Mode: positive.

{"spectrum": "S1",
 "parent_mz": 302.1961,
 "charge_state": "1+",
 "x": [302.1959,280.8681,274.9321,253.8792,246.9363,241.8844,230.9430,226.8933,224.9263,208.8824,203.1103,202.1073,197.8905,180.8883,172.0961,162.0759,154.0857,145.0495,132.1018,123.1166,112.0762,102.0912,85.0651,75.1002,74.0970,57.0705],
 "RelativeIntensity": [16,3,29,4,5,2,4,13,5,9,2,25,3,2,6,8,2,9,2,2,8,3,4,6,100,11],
 "ann": ["precursor","","","","","","","","","","","C9H16NO4+","","","C8H14NO3+","C6H12NO4+","","C6H9O4+","","","C6H10NO+","","","","C4H12N+","C4H9+"]}
ID: Best ion formula, uncertain: C15H28NO5+. RT 0.7 min.

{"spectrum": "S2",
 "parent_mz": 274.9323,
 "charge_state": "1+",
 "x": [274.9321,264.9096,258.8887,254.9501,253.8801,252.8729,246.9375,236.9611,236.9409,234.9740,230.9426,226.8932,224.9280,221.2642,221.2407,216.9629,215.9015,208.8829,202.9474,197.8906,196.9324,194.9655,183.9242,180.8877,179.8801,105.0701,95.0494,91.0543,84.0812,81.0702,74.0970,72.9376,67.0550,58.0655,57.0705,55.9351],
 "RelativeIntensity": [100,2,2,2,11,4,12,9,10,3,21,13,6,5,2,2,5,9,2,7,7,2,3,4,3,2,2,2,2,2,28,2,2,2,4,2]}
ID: Likely inorganic or metal-containing ion. RT 0.7 min.

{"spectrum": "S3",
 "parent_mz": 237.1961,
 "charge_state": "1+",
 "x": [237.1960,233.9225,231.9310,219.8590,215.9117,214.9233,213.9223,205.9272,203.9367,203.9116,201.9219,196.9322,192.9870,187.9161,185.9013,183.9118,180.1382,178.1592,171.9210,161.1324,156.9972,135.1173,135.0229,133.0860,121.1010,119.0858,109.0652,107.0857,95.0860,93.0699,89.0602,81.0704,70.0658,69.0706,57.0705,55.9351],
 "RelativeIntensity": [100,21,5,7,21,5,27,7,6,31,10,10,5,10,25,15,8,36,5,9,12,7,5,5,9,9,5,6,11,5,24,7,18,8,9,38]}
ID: Ion formula C14H25N2O+; adduct and structure open. This scan alone may not settle the call. Some main peaks are unassigned, so the spectrum may be mixed. RT 0.7 min.

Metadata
Source given for the study: environmental samples
MS platform: Q Exactive HF
Preparation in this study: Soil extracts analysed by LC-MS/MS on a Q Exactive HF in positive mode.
Material: forest soil
Setting: forest
Method: positive mode LC-MS/MS, Q Exactive HF
Study: Tuebingen Forest Soil Meta-Metabolome
Keywords: Soil, Meta-Metabolome
Accession: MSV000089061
